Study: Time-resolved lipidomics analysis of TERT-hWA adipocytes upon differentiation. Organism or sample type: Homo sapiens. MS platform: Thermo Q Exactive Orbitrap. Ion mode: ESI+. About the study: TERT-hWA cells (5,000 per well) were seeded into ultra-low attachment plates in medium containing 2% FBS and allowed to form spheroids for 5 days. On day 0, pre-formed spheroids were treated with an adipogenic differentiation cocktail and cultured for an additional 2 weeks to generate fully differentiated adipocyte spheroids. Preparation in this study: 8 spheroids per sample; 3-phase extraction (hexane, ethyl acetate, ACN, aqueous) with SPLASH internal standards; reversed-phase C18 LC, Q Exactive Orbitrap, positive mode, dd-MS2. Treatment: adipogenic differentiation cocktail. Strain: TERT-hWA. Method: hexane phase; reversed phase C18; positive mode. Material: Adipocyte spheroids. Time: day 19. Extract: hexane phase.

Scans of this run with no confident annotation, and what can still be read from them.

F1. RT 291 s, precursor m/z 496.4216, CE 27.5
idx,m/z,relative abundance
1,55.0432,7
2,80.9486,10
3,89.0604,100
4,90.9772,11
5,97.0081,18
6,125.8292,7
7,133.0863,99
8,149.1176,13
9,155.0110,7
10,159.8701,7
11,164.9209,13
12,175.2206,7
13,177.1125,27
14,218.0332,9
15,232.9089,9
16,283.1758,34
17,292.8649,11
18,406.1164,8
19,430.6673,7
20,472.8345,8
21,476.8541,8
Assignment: Likely formula C26H54O7 ([M+NH4]+, ion C26H58NO7+). A better scan would help confirm this.
Fragment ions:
- m/z 149.1176 C7H17O3+
- m/z 283.1758 C12H27O7+
Possible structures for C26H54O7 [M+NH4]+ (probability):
- 0.28 3,6,9,12,15,18-Hexaoxadotriacontan-1-ol, CCCCCCCCCCCCCCOCCOCCOCCOCCOCCOCCO
- 0.05 CCCCCCCCCCCCC(C)OCCOCCOCCOCCOCCOCCO (in silico)
- 0.67 something else

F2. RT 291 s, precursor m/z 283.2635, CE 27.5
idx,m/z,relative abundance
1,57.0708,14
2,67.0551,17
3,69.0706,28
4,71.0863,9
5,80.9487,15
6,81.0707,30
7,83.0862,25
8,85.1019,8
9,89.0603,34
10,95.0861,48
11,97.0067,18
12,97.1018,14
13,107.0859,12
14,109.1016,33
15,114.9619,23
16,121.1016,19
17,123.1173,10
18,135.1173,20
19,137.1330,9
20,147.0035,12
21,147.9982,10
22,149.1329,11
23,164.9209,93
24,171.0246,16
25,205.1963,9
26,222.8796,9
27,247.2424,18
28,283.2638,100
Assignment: Likely formula C18H34O2 ([M+H]+, ion C18H35O2+). The spectrum may be mixed.
Fragment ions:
- m/z 57.0708 C4H9+
- m/z 67.0551 C5H7+
- m/z 69.0706 C5H9+
- m/z 71.0863 C5H11+
- m/z 81.0707 C6H9+
- m/z 83.0862 C6H11+
- m/z 85.1019 C6H13+ loss of C12H22O2
- m/z 95.0861 C7H11+ loss of C11H24O2
- m/z 97.1018 C7H13+ loss of C11H22O2
- m/z 107.0859 C8H11+ loss of C10H24O2
- m/z 109.1016 C8H13+ loss of C10H22O2
- m/z 121.1016 C9H13+ loss of C9H22O2
- m/z 123.1173 C9H15+ loss of C9H20O2
- m/z 135.1173 C10H15+ loss of C8H20O2
- m/z 137.1330 C10H17+ loss of C8H18O2
- m/z 149.1329 C11H17+ loss of C7H18O2
- m/z 205.1963 C15H25+ loss of C3H10O2
- m/z 247.2424 C18H31+ loss of 2 H2O
- m/z 283.2638 C18H35O2+ precursor

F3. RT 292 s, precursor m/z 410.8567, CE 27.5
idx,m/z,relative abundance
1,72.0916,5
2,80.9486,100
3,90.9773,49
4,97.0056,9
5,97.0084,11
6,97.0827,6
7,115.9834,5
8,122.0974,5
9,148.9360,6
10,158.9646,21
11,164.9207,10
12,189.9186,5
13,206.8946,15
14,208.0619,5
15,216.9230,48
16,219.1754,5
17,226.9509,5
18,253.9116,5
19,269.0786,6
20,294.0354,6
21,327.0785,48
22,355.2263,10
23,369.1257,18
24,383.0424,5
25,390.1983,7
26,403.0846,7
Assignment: Reads as salt cluster ion (C4H4O8Cl2Na7+).

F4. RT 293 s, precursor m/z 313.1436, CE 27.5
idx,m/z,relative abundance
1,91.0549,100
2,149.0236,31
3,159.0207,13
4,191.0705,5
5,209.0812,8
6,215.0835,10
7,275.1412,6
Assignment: [M+H]+ of C19H20O4; probably Benzyl butyl phthalate, CCCCOC(=O)c1ccccc1C(=O)OCc1ccccc1 or a near isomer. Class: Benzene and substituted derivatives.
Fragment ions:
- m/z 91.0549 C7H7+
- m/z 149.0236 C8H5O3+ loss of C11H16O
- m/z 191.0705 C11H11O3+ loss of C8H10O
- m/z 209.0812 C11H13O4+ loss of C8H8
Possible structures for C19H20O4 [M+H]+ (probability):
- 0.83 Benzyl butyl phthalate, CCCCOC(=O)c1ccccc1C(=O)OCc1ccccc1
- 0.17 something else

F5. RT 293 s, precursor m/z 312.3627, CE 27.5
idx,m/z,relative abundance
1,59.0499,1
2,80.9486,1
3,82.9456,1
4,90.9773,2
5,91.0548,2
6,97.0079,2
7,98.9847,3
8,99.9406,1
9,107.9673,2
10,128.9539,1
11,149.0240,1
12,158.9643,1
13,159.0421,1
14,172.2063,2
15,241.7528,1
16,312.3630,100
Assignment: By mass alone: 172.2063 C11H26N+, 91.0548 C7H7+.

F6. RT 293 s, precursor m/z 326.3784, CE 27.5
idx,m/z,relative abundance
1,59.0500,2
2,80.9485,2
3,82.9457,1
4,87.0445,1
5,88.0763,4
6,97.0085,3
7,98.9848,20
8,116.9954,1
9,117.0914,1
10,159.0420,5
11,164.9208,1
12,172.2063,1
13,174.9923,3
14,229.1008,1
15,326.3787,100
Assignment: By mass alone: 117.0914 C6H13O2+, 88.0763 C4H10NO+.

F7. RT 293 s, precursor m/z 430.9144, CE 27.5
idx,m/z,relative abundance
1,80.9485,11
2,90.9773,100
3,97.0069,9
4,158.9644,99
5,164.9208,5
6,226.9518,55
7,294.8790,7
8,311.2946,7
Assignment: Reads as salt cluster ion (C6H6O12Na7+).

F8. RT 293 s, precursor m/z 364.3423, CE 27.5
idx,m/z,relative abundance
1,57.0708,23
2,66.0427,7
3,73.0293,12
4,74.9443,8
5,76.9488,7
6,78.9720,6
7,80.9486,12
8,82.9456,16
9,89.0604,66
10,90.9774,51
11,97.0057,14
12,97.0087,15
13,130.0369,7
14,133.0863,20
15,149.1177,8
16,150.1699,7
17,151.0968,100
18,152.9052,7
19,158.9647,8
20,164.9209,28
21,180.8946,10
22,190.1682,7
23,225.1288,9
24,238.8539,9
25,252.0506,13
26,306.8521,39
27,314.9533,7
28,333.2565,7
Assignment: [M+NH4]+ of C20H42O4; a weak lead is 2-[2-(2-tetradecoxyethoxy)ethoxy]ethanol, CCCCCCCCCCCCCCOCCOCCOCCO or something close to it.
Fragment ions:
- m/z 57.0708 C4H9+
- m/z 73.0293 C3H5O2+
- m/z 149.1177 C7H17O3+
- m/z 151.0968 C6H15O4+
Possible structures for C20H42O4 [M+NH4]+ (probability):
- 0.57 2-[2-(2-tetradecoxyethoxy)ethoxy]ethanol, CCCCCCCCCCCCCCOCCOCCOCCO
- 0.43 something else

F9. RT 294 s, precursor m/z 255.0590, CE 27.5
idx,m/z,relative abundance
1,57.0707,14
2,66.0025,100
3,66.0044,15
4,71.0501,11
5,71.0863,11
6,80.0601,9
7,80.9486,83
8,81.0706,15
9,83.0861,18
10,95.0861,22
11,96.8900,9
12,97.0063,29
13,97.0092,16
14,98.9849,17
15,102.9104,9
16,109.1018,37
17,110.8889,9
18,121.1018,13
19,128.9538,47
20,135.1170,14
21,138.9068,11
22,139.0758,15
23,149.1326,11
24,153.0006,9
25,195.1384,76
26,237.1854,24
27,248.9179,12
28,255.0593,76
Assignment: Unassigned.

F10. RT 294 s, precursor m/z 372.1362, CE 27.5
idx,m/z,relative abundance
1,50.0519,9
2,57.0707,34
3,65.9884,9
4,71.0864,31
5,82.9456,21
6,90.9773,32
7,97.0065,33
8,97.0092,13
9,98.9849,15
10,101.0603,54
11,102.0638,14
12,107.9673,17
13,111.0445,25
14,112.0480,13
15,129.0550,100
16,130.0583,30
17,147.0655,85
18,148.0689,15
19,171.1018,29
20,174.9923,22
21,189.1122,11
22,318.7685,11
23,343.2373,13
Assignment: By mass alone: 147.0655 C6H11O4+, 129.0550 C6H9O3+, 111.0445 C6H7O2+, 101.0603 C5H9O2+. The spectrum may be mixed.

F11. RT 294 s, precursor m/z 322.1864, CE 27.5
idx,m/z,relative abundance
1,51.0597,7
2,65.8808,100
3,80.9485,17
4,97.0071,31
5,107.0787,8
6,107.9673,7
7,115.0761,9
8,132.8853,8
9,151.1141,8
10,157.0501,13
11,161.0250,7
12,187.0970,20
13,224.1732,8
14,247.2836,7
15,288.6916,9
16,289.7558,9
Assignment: By mass alone: 115.0761 C6H11O2+.

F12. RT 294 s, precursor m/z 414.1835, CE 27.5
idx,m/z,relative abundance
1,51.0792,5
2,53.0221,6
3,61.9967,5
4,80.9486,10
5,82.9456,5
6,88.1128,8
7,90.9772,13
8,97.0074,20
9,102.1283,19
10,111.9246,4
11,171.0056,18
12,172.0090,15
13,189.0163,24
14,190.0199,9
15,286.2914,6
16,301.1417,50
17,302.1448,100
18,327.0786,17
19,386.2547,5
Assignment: By mass alone: 102.1283 C6H16N+, 88.1128 C5H14N+. The spectrum may be mixed.

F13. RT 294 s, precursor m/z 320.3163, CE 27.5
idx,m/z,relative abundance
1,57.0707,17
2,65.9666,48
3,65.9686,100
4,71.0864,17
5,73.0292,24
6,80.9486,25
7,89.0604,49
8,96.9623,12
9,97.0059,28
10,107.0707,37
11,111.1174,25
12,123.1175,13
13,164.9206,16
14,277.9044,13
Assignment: Best ion formula, uncertain: C18H42NO3+. A better scan would help confirm this. Some main peaks are unassigned, so the spectrum may be mixed.

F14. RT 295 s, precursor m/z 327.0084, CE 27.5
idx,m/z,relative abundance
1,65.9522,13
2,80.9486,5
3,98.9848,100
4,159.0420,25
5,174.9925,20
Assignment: Best ion formula, uncertain: C9H19Cl3O4P+.

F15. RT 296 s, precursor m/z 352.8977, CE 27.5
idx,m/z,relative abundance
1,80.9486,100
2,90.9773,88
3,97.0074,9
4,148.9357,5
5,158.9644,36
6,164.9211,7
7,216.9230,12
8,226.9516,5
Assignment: Reads as inorganic or metal-containing ion.

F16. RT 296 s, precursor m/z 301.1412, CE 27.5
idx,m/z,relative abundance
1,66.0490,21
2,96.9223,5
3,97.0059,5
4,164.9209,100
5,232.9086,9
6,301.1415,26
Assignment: Ion formula C16H22NaO4+; adduct and structure open. This ion alone may not settle the call. Some main peaks are unassigned, so the spectrum may be mixed.

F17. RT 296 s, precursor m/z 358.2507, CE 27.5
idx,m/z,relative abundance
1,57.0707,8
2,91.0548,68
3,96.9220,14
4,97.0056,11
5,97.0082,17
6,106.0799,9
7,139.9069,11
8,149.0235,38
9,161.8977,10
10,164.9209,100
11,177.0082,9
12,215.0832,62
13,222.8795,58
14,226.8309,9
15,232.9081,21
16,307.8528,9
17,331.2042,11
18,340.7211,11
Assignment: By mass alone: 149.0235 C8H5O3+, 91.0548 C7H7+. The spectrum may be mixed.

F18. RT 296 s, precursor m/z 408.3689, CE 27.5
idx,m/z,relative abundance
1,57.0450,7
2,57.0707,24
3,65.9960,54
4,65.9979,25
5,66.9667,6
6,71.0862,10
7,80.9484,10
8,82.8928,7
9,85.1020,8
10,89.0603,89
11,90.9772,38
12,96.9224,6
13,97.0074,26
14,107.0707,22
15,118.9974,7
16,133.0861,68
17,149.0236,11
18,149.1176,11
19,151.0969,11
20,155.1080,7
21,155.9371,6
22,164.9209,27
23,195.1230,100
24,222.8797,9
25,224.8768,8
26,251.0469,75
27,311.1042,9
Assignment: Best ion formula, uncertain: C22H50NO5+. The spectrum may be mixed.
Fragment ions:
- m/z 57.0707 C4H9+
- m/z 71.0862 C5H11+
- m/z 85.1020 C6H13+
- m/z 107.0707 C4H11O3+
- m/z 149.1176 C7H17O3+
- m/z 151.0969 C6H15O4+
- m/z 155.1080 C9H15O2+
- m/z 195.1230 C8H19O5+
Possible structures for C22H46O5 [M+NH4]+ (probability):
- 0.39 2-[2-[2-(2-tetradecoxyethoxy)ethoxy]ethoxy]ethanol, CCCCCCCCCCCCCCOCCOCCOCCOCCO
- 0.03 CCCCCCCCCCCCC(C)OCCOCCOCCOCCO (in silico)
- 0.58 something else

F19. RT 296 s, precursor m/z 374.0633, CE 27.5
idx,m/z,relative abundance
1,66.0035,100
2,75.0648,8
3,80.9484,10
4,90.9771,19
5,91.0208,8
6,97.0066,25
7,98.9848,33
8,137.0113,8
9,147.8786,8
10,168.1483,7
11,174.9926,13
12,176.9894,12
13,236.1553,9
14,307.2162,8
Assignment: Reads as inorganic or metal-containing ion. A better scan would help confirm this.
